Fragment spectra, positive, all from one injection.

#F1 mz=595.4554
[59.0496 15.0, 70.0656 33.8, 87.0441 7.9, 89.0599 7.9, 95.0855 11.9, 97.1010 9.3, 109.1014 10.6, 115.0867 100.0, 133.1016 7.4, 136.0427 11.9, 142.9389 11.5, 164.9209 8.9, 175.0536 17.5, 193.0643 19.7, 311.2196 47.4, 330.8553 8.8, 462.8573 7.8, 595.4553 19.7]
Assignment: Fragments with one fitting formula: 133.1016 C10H13+, 115.0867 C5H11N2O+, 109.1014 C8H13+, 97.1010 C7H13+, 95.0855 C7H11+, 89.0599 C4H9O2+, 87.0441 C4H7O2+, 70.0656 C4H8N+, 59.0496 C3H7O+. Possible markers: 70.0656 (proline immonium). Formula: undetermined. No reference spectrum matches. Retention 5.9 min.

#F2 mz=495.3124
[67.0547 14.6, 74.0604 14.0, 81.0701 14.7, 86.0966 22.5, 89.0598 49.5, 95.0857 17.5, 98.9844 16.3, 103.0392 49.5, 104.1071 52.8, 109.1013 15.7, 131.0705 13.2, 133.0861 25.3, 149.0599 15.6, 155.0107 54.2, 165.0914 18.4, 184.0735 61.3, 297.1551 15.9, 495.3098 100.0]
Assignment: Fragments with one fitting formula: 165.0914 C10H13O2+, 133.0861 C6H13O3+, 131.0705 C6H11O3+, 109.1013 C8H13+, 104.1071 C5H14NO+, 103.0392 C4H7O3+, 95.0857 C7H11+, 89.0598 C4H9O2+, 86.0966 C5H12N+, 81.0701 C6H9+, 74.0604 C3H8NO+, 67.0547 C5H7+. Possible markers: 133.0861 (polyethylene glycol unit), 104.1071 (choline), 89.0598 (polyethylene glycol unit). Formula: undetermined. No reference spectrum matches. Retention 6.1 min.

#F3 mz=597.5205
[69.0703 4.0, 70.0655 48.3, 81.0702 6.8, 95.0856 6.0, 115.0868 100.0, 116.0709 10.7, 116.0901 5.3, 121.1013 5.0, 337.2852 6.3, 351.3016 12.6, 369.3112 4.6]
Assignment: C35H69N2O5+; most likely C35H68N2O5 as [M+H]+. No structure assigned. Likely class: Carboxylic acids and derivatives. (p = 0.95). Retention 6.1 min.
Peaks:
369.3112: C21H41N2O3+
351.3016: C21H39N2O2+
337.2852: C20H37N2O2+
116.0709: C5H10NO2+
115.0868: C5H11N2O+
95.0856: C7H11+
81.0702: C6H9+
70.0655: C4H8N+
69.0703: C5H9+
Candidates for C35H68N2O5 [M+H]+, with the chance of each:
CCCCCCCCCCCCC(CC(=O)NC(CCCN)C(=O)O)OC(=O)CCCCCCCCCCCC(C)C (in silico) (10%)
CC(C)CCCCCCCCCCCC(=O)OC(CCCCCCCCCC(C)C)CC(=O)NC(CCCN)C(=O)O (in silico) (5%)
CCCCCCCCCCCCCCC(=O)OC(CCCCCCC)CCCCCCC(=O)NC(CCCN)C(=O)O (3%)
5-amino-2-(9-undecanoyloxynonadecanoylamino)pentanoic acid, CCCCCCCCCCC(=O)OC(CCCCCCCCCC)CCCCCCCC(=O)NC(CCCN)C(=O)O (3%)
something else (79%)

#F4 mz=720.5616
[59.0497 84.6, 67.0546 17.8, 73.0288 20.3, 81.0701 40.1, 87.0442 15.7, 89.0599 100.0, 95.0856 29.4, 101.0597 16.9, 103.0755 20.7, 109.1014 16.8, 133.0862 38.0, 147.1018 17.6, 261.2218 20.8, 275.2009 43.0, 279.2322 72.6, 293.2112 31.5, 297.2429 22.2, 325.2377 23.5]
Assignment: Fragments with one fitting formula: 147.1018 C7H15O3+, 133.0862 C6H13O3+, 109.1014 C8H13+, 103.0755 C5H11O2+, 101.0597 C5H9O2+, 95.0856 C7H11+, 89.0599 C4H9O2+, 87.0442 C4H7O2+, 81.0701 C6H9+, 73.0288 C3H5O2+, 67.0546 C5H7+, 59.0497 C3H7O+. Possible markers: 133.0862 (polyethylene glycol unit), 89.0599 (polyethylene glycol unit). Tentative formulas, best first: C39H78NO10+, score 0.48. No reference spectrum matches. Retention 6.3 min.

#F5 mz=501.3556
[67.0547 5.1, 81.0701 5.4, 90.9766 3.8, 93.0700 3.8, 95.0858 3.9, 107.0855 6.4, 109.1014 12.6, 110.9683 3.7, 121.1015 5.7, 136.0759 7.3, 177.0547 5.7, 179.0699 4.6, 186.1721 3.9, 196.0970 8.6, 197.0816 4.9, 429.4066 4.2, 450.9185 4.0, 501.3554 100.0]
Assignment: Fragments with one fitting formula: 136.0759 C8H10NO+, 109.1014 C8H13+, 107.0855 C8H11+, 95.0858 C7H11+, 93.0700 C7H9+, 81.0701 C6H9+, 67.0547 C5H7+. Possible markers: 136.0759 (tyrosine immonium). Formula: undetermined. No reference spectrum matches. Retention 6.3 min.

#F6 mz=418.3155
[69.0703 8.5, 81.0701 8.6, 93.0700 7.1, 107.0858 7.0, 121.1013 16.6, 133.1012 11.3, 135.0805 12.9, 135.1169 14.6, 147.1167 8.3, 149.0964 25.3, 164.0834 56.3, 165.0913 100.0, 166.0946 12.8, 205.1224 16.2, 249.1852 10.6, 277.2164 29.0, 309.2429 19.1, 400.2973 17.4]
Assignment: Fragments with one fitting formula: 165.0913 C10H13O2+, 149.0964 C10H13O+, 147.1167 C11H15+, 135.1169 C10H15+, 135.0805 C9H11O+, 133.1012 C10H13+, 107.0858 C8H11+, 93.0700 C7H9+, 81.0701 C6H9+, 69.0703 C5H9+. Tentative formulas, best first: C22H44NO6+, score 0.09. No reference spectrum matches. Retention 6.3 min.

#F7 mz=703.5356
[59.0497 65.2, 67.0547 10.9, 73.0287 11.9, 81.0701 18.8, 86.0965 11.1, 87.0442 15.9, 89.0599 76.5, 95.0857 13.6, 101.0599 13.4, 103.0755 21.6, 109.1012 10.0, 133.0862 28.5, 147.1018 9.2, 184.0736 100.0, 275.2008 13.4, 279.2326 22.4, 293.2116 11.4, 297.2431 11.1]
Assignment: Fragments with one fitting formula: 147.1018 C7H15O3+, 133.0862 C6H13O3+, 109.1012 C8H13+, 103.0755 C5H11O2+, 101.0599 C5H9O2+, 95.0857 C7H11+, 89.0599 C4H9O2+, 87.0442 C4H7O2+, 86.0965 C5H12N+, 81.0701 C6H9+, 73.0287 C3H5O2+, 67.0547 C5H7+, 59.0497 C3H7O+. Possible markers: 133.0862 (polyethylene glycol unit), 89.0599 (polyethylene glycol unit). Formula: undetermined. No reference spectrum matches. Retention 6.4 min.

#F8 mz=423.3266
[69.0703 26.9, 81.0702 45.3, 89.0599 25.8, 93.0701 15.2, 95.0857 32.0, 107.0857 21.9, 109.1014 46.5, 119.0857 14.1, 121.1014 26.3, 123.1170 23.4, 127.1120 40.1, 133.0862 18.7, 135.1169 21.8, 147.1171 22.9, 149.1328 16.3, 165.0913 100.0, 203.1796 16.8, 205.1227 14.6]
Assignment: Tentative composition C29H43O2+. This scan alone may not settle the call. (p = 0.79). Retention 6.5 min.
Peaks:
205.1227: C13H17O2+
203.1796: C15H23+
165.0913: C10H13O2+
149.1328: C11H17+
147.1171: C11H15+
135.1169: C10H15+
127.1120: C8H15O+
123.1170: C9H15+
119.0857: C9H11+
109.1014: C8H13+
107.0857: C8H11+
95.0857: C7H11+
93.0701: C7H9+
81.0702: C6H9+
69.0703: C5H9+

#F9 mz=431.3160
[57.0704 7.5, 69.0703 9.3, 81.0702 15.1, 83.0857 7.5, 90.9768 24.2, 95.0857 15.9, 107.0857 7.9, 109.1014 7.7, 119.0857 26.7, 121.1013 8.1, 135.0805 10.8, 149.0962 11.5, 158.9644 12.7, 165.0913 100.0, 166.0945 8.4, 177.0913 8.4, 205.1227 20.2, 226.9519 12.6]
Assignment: C27H43O4+; most likely C27H42O4 as [M+H]+. No structure assigned. Likely class: Prenol lipids. (p = 0.76). Retention 6.6 min.
Peaks:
205.1227: C13H17O2+
177.0913: C11H13O2+
165.0913: C10H13O2+
149.0962: C10H13O+
135.0805: C9H11O+
119.0857: C9H11+
109.1014: C8H13+
107.0857: C8H11+
95.0857: C7H11+
83.0857: C6H11+
81.0702: C6H9+
69.0703: C5H9+
57.0704: C4H9+
Candidates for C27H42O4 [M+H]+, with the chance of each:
COC(=O)CCC(C)=CCCC(C)CCCC1(C)CCc2c(C)c(O)c(C)c(C)c2O1 (in silico) (9%)
Cc1c(C)c2c(c(C)c1OCCC(=O)O)CCC(C)(C=CCC(C)CCCC(C)C)O2 (6%)
CCCCCCCC=CC1(C)CCc2c(C)c(OCCCCC(=O)O)c(C)c(C)c2O1 (4%)
something else (81%)

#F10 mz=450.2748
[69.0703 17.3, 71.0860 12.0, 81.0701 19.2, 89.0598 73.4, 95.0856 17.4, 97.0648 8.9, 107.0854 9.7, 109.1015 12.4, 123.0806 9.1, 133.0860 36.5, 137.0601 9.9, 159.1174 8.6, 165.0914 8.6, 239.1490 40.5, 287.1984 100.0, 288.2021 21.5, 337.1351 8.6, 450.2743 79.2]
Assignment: Fragments with one fitting formula: 165.0914 C10H13O2+, 159.1174 C12H15+, 137.0601 C8H9O2+, 133.0860 C6H13O3+, 123.0806 C8H11O+, 109.1015 C8H13+, 107.0854 C8H11+, 97.0648 C6H9O+, 95.0856 C7H11+, 89.0598 C4H9O2+, 81.0701 C6H9+, 71.0860 C5H11+, 69.0703 C5H9+. Possible markers: 133.0860 (polyethylene glycol unit), 89.0598 (polyethylene glycol unit). Formula: undetermined. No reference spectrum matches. Retention 6.7 min.

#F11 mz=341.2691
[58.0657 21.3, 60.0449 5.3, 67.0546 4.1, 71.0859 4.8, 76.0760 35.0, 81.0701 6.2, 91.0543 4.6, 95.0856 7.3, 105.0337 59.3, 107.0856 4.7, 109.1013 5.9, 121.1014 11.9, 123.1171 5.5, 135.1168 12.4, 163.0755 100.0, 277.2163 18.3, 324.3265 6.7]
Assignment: Tentative composition C20H37O4+. (p = 0.61). Retention 6.8 min.
Peaks:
277.2163: C18H29O2+ (C2H8O2 lost)
163.0755: C10H11O2+ (C10H26O2 lost)
135.1168: C10H15+
123.1171: C9H15+
109.1013: C8H13+
107.0856: C8H11+
105.0337: C7H5O+
95.0856: C7H11+
91.0543: C7H7+
81.0701: C6H9+
71.0859: C5H11+
67.0546: C5H7+

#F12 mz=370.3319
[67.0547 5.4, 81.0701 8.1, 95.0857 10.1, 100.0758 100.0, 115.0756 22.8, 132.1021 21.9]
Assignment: Likely 6-(hexadecanoylamino)hexanoic acid, CCCCCCCCCCCCCCCC(=O)NCCCCCC(=O)O or a close isomer (C22H43NO3, [M+H]+). (p = 0.73). Retention 6.8 min.
Peaks:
132.1021: C6H14NO2+
115.0756: C6H11O2+
100.0758: C5H10NO+
95.0857: C7H11+
81.0701: C6H9+
67.0547: C5H7+

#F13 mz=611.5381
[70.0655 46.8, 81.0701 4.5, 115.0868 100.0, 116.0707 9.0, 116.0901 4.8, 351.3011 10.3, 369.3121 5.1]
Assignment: Tentatively 5-amino-2-(9-tridecanoyloxyoctadecanoylamino)pentanoic acid, CCCCCCCCCCCCC(=O)OC(CCCCCCCCC)CCCCCCCC(=O)NC(CCCN)C(=O)O or a related isomer (C36H70N2O5, [M+H]+). Likely class: Carboxylic acids and derivatives. (p = 0.52). Retention 6.8 min.
Peaks:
369.3121: C21H41N2O3+
351.3011: C21H39N2O2+
116.0707: C5H10NO2+
115.0868: C5H11N2O+
81.0701: C6H9+
70.0655: C4H8N+

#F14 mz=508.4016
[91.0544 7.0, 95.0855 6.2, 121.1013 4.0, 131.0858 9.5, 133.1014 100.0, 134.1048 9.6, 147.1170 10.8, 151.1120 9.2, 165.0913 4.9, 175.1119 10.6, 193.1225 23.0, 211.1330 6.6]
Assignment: Tentative composition C30H54NO5+. This scan alone may not settle the call. (p = 0.70). Retention 6.8 min.
Peaks:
211.1330: C12H19O3+
193.1225: C12H17O2+
175.1119: C12H15O+
165.0913: C10H13O2+
151.1120: C10H15O+
147.1170: C11H15+
133.1014: C10H13+
131.0858: C10H11+
95.0855: C7H11+
91.0544: C7H7+

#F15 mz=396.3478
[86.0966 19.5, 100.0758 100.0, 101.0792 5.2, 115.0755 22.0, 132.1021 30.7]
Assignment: Tentatively the lipid FA 18:1 amide of leucine (C24H45NO3, [M+H]+). (p = 0.68). Retention 6.9 min.
Peaks:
132.1021: C6H14NO2+
115.0755: C6H11O2+
100.0758: C5H10NO+
86.0966: C5H12N+

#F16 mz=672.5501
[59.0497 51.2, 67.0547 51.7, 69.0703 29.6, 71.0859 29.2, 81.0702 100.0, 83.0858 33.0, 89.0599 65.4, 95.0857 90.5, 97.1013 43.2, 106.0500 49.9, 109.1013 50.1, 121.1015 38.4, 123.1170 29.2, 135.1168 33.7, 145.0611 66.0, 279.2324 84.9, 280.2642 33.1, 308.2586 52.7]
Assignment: Fragments with one fitting formula: 145.0611 C5H9N2O3+, 135.1168 C10H15+, 123.1170 C9H15+, 109.1013 C8H13+, 106.0500 C3H8NO3+, 97.1013 C7H13+, 95.0857 C7H11+, 89.0599 C4H9O2+, 83.0858 C6H11+, 81.0702 C6H9+, 71.0859 C5H11+, 69.0703 C5H9+, 67.0547 C5H7+, 59.0497 C3H7O+. Possible markers: 89.0599 (polyethylene glycol unit). Formula: undetermined. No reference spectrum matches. Retention 6.9 min.

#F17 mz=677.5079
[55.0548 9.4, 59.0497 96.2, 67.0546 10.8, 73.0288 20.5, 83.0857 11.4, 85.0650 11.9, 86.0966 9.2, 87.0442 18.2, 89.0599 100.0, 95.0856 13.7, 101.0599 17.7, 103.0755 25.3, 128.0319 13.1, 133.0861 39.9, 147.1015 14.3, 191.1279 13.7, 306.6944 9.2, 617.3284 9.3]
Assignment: Tentative composition C37H70N2NaO7+. This ion alone may not settle the call. (p = 0.52). Retention 7.0 min.
Peaks:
191.1279: C9H19O4+
147.1015: C7H15O3+
128.0319: C3H7NNaO3+
103.0755: C5H11O2+
101.0599: C5H9O2+
95.0856: C7H11+
87.0442: C4H7O2+
86.0966: C5H12N+
85.0650: C5H9O+
83.0857: C6H11+
73.0288: C3H5O2+
67.0546: C5H7+
59.0497: C3H7O+
55.0548: C4H7+

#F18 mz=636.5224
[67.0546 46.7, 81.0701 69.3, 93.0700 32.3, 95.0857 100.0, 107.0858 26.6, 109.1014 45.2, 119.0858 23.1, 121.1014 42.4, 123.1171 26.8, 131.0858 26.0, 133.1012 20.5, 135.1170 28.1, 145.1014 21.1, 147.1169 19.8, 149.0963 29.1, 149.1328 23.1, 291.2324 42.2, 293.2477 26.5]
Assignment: C38H70NO6+; most likely C38H66O6 as [M+NH4]+. No structure assigned. (p = 0.85). Retention 7.3 min.
Peaks:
293.2477: C19H33O2+
291.2324: C19H31O2+
149.1328: C11H17+
149.0963: C10H13O+
147.1169: C11H15+
145.1014: C11H13+
135.1170: C10H15+
133.1012: C10H13+
131.0858: C10H11+
123.1171: C9H15+
119.0858: C9H11+
109.1014: C8H13+
107.0858: C8H11+
95.0857: C7H11+
93.0700: C7H9+
81.0701: C6H9+
67.0546: C5H7+

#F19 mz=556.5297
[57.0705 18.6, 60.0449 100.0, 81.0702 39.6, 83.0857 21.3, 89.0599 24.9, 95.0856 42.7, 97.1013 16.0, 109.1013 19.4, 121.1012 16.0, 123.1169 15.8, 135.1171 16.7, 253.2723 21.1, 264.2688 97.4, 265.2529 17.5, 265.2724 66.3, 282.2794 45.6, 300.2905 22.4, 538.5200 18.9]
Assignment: Tentatively the lipid Cer 34:0;O3 (C34H69NO4, [M+H]+). (p = 0.68). Retention 7.3 min.
Peaks:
538.5200: C34H68NO3+ (H2O lost)
300.2905: C18H38NO2+
282.2794: C18H36NO+
265.2529: C18H33O+
264.2688: C18H34N+
135.1171: C10H15+
123.1169: C9H15+
109.1013: C8H13+
97.1013: C7H13+
95.0856: C7H11+
83.0857: C6H11+
81.0702: C6H9+
60.0449: C2H6NO+
57.0705: C4H9+

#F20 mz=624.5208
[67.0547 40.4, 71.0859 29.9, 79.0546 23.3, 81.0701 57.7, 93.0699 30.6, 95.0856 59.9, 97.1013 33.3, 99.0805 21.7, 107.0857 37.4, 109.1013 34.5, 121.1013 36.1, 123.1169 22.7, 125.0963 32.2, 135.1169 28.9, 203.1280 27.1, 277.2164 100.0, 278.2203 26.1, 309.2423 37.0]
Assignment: C37H70NO6+; most likely C37H66O6 as [M+NH4]+. No structure assigned. (p = 0.73). Retention 7.4 min.
Peaks:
309.2423: C19H33O3+
277.2164: C18H29O2+
203.1280: C10H19O4+
135.1169: C10H15+
125.0963: C8H13O+
123.1169: C9H15+
109.1013: C8H13+
107.0857: C8H11+
99.0805: C6H11O+
97.1013: C7H13+
95.0856: C7H11+
93.0699: C7H9+
81.0701: C6H9+
79.0546: C6H7+
71.0859: C5H11+
67.0547: C5H7+

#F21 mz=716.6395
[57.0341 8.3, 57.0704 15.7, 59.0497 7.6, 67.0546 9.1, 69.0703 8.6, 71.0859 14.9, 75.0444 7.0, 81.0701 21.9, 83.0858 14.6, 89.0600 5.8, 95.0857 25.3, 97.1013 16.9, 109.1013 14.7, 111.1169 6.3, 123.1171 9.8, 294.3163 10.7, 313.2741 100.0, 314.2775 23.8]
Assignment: Tentative formulas, best first: C42H86NO7+, score 0.59. If C42H86NO7+: fragments: 313.2741 C19H37O3+, 294.3163 C20H40N+, 123.1171 C9H15+, 111.1169 C8H15+, 109.1013 C8H13+, 97.1013 C7H13+, 95.0857 C7H11+, 83.0858 C6H11+, 81.0701 C6H9+, 75.0444 C3H7O2+, 71.0859 C5H11+, 69.0703 C5H9+, 67.0546 C5H7+, 59.0497 C3H7O+, 57.0704 C4H9+, 57.0341 C3H5O+. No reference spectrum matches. Retention 7.5 min.

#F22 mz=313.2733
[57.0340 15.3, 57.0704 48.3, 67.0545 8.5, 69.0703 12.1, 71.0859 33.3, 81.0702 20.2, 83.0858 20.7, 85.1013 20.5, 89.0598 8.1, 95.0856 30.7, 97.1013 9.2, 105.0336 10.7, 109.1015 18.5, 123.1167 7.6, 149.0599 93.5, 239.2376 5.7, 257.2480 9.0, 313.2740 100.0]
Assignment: Ion formula C19H37O3+; adduct and structure open. Likely class: Glycerolipids. (p = 1.00). Retention 7.5 min.
Peaks:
313.2740: C19H37O3+ (precursor)
257.2480: C16H33O2+ (C3H4O lost)
239.2376: C16H31O+ (C3H6O2 lost)
123.1167: C9H15+ (C10H22O3 lost)
109.1015: C8H13+
97.1013: C7H13+
95.0856: C7H11+
85.1013: C6H13+
83.0858: C6H11+
81.0702: C6H9+
71.0859: C5H11+
69.0703: C5H9+
67.0545: C5H7+
57.0704: C4H9+
57.0340: C3H5O+

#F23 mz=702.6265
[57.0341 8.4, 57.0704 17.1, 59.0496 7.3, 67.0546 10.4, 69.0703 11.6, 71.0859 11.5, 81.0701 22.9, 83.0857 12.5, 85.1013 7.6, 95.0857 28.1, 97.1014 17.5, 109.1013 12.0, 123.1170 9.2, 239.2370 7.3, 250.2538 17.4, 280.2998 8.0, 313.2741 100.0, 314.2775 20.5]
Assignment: C41H84NO7+; most likely C41H80O7 as [M+NH4]+. No structure assigned. (p = 0.70). Retention 7.5 min.
Peaks:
313.2741: C19H37O3+
280.2998: C19H38N+
250.2538: C17H32N+
239.2370: C16H31O+
123.1170: C9H15+
109.1013: C8H13+
97.1014: C7H13+
95.0857: C7H11+
85.1013: C6H13+
83.0857: C6H11+
81.0701: C6H9+
71.0859: C5H11+
69.0703: C5H9+
67.0546: C5H7+
59.0496: C3H7O+
57.0704: C4H9+
57.0341: C3H5O+

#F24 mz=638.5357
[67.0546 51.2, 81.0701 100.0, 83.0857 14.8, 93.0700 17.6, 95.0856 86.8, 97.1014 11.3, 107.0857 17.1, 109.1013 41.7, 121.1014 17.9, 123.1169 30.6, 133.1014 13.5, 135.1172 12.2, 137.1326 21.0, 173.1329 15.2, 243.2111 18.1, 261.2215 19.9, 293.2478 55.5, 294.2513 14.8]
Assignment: C38H72NO6+; most likely C38H68O6 as [M+NH4]+. No structure assigned. (p = 0.77). Retention 7.5 min.
Peaks:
293.2478: C19H33O2+
261.2215: C18H29O+
243.2111: C18H27+
173.1329: C13H17+
137.1326: C10H17+
135.1172: C10H15+
133.1014: C10H13+
123.1169: C9H15+
109.1013: C8H13+
107.0857: C8H11+
97.1014: C7H13+
95.0856: C7H11+
93.0700: C7H9+
83.0857: C6H11+
81.0701: C6H9+
67.0546: C5H7+

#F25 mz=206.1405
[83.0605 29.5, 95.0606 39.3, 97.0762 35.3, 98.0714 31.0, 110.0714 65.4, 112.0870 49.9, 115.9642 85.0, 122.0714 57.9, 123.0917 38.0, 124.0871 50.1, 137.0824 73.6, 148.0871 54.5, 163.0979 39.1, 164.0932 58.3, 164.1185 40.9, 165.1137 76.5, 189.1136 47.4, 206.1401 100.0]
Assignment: Tentative composition C10H16N5+. (p = 0.68). Retention 7.5 min.
Peaks:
206.1401: C10H16N5+ (precursor)
189.1136: C10H13N4+ (NH3 lost)
165.1137: C8H13N4+ (C2H3N lost)
164.1185: C9H14N3+ (CH2N2 lost)
164.0932: C7H10N5+ (C3H6 lost)
163.0979: C8H11N4+ (C2H5N lost)
148.0871: C8H10N3+ (C2H6N2 lost)
137.0824: C6H9N4+ (C4H7N lost)
124.0871: C6H10N3+ (C4H6N2 lost)
123.0917: C7H11N2+ (C3H5N3 lost)
122.0714: C6H8N3+ (C4H8N2 lost)
112.0870: C5H10N3+ (C5H6N2 lost)
110.0714: C5H8N3+ (C5H8N2 lost)
98.0714: C4H8N3+ (C6H8N2 lost)
97.0762: C5H9N2+ (C5H7N3 lost)
95.0606: C5H7N2+ (C5H9N3 lost)
83.0605: C4H7N2+ (C6H9N3 lost)

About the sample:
Source: Mus musculus
Instrument: Q Exactive
Preparation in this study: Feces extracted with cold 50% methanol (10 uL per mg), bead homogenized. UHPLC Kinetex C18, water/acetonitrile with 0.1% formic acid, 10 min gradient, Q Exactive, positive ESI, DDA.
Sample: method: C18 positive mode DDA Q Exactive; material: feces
Project: Maternal Infant Mouse Antibiotics
Keywords: antibiotics, milk
